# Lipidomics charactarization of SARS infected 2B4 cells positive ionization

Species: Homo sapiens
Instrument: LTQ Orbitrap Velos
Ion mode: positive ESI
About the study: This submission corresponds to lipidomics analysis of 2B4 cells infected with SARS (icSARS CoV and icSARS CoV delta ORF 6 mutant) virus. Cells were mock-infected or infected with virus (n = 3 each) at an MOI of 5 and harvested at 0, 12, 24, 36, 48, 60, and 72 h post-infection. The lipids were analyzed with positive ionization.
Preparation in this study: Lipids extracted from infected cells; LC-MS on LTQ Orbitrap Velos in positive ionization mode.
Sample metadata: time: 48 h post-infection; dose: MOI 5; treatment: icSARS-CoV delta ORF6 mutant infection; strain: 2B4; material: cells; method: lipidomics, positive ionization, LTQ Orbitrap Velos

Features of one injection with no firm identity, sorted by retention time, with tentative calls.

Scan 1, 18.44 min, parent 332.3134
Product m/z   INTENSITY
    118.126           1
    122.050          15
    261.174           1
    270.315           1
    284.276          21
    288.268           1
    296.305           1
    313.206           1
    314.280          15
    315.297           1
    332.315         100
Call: Ion formula probably C19H42NO3+. A better scan would help confirm this.

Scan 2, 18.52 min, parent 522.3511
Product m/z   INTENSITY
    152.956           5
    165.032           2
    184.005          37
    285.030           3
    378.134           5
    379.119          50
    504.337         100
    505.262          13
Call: Ion formula probably C26H53NO7P+. Some main peaks are unassigned, so the spectrum may be mixed.

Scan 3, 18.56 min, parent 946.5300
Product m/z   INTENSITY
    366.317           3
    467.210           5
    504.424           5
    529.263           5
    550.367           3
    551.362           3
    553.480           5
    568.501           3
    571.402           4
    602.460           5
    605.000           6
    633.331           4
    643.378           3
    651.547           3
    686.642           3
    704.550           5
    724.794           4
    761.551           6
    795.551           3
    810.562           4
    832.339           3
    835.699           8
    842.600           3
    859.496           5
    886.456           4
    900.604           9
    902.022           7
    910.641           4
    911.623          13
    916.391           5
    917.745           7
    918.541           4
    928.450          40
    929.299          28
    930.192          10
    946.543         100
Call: Ion formula probably C47H80NO18+. A better scan would help confirm this.

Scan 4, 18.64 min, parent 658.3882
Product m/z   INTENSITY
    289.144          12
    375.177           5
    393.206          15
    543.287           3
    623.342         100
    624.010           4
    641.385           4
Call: The ion is C37H56NO9+. A better scan would help confirm this.

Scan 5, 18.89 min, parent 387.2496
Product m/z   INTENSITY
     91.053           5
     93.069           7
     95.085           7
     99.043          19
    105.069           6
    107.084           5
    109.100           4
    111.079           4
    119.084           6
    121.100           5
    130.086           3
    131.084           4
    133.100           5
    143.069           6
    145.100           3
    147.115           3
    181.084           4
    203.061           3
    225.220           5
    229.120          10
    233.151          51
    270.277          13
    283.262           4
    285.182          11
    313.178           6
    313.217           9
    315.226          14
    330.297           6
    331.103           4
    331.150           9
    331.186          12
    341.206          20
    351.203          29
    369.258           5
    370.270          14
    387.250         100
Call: Likely formula C24H34O4 ([M+H]+, ion C24H35O4+). Estimated probability 0.70.
Peaks:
387.250 C24H35O4+ precursor
313.178 C20H25O3+ loss of C4H10O
285.182 C19H25O2+ loss of C5H10O2
233.151 C15H21O2+ loss of C9H14O2
229.120 C15H17O2+ loss of C9H18O2
225.220 C15H29O+ loss of C9H6O3
181.084 C10H13O3+
147.115 C11H15+
145.100 C11H13+
143.069 C7H11O3+
133.100 C10H13+
131.084 C10H11+
121.100 C9H13+
119.084 C9H11+
111.079 C7H11O+
109.100 C8H13+
107.084 C8H11+
105.069 C8H9+
99.043 C5H7O2+
95.085 C7H11+
93.069 C7H9+
91.053 C7H7+

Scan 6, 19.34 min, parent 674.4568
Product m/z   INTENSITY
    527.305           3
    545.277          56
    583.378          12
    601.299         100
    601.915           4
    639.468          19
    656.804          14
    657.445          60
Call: Ion formula probably C39H64NO8+. A better scan would help confirm this. Some main peaks are unassigned, so the spectrum may be mixed.

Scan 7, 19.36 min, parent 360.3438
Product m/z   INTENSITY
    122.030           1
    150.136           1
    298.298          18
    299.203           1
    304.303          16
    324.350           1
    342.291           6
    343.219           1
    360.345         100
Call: Ion formula probably C21H46NO3+. A better scan would help confirm this.

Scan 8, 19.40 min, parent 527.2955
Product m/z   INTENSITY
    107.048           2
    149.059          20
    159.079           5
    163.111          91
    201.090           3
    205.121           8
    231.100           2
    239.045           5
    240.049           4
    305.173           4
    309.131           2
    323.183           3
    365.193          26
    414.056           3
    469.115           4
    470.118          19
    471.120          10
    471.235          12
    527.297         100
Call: Likely formula C31H42O7 ([M+H]+, ion C31H43O7+). Estimated probability 0.84.
Peaks:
527.297 C31H43O7+ precursor
471.235 C27H35O7+ loss of C4H8
365.193 C20H29O6+ loss of C11H14O
305.173 C18H25O4+
205.121 C13H17O2+
163.111 C11H15O+
159.079 C11H11O+
149.059 C9H9O2+
Candidates, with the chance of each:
CC(C)(C)c1cc(CCC(=O)OCC2(COC(=O)CCc3ccc(O)c(C(C)(C)C)c3)COC2)ccc1O as [M+H]+ (in silico) (17%)
CC(C)(C)c1cc(CCC(=O)OCC(CO)(CO)COC(=O)CCc2ccc(O)c(C(C)(C)C)c2)ccc1O as [M+H-H2O]+ (10%)
other (73%)

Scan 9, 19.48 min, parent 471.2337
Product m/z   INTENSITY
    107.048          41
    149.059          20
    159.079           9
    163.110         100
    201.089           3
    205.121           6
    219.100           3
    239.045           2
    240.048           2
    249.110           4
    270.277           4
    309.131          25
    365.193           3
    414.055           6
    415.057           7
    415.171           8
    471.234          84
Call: Likely formula C27H34O7 ([M+H]+, ion C27H35O7+). Estimated probability 0.76.
Peaks:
471.234 C27H35O7+ precursor
415.171 C23H27O7+ loss of C4H8
309.131 C16H21O6+ loss of C11H14O
205.121 C13H17O2+
163.110 C11H15O+
159.079 C11H11O+
149.059 C9H9O2+
107.048 C7H7O+
Candidates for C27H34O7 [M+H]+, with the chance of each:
CC(C)(C)c1cc(CCC(=O)OCC2(COC(=O)CCc3ccc(O)cc3)COC2)ccc1O (in silico) (17%)
other (83%)

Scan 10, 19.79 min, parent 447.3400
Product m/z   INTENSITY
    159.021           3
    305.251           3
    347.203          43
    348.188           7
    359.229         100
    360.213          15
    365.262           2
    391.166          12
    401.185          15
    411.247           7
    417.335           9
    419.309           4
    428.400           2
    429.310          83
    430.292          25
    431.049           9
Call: Ion formula probably C26H48NaO4+. A better scan would help confirm this. Some main peaks are unassigned, so the spectrum may be mixed.

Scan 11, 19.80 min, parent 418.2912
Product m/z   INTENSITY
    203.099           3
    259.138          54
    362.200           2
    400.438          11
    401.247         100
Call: Ion formula probably C25H40NO4+. A better scan would help confirm this. Some main peaks are unassigned, so the spectrum may be mixed.

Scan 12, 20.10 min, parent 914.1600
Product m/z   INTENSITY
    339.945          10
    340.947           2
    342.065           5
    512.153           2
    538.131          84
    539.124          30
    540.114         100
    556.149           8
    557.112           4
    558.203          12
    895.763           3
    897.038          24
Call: Ion formula probably C27H45N7O20P3S+. What was isolated is the M+2 isotope of that ion. Estimated probability 0.51.

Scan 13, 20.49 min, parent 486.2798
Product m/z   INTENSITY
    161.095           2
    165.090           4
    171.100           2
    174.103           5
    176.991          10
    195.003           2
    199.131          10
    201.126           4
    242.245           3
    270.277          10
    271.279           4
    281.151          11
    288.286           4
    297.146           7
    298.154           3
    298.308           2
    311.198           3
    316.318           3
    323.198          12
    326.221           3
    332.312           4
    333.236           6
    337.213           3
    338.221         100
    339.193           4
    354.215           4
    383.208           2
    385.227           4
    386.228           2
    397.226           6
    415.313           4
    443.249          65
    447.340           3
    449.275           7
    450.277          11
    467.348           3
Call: Ion formula probably C28H40NO6+. A better scan would help confirm this. Estimated probability 0.69.
Peaks:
338.221 C23H30O2+•
323.198 C22H27O2+ loss of C6H13NO4
297.146 C19H21O3+ loss of C9H19NO3
281.151 C19H21O2+
199.131 C11H19O3+

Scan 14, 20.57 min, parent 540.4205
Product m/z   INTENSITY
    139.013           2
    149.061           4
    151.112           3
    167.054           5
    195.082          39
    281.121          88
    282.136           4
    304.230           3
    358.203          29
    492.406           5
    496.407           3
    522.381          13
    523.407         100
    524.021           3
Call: Ion formula probably C31H58NO6+. A better scan would help confirm this.

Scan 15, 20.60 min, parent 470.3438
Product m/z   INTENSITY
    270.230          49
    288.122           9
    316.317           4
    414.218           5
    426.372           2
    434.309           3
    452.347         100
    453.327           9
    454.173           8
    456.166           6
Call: Ion formula probably C26H48NO6+. A better scan would help confirm this.
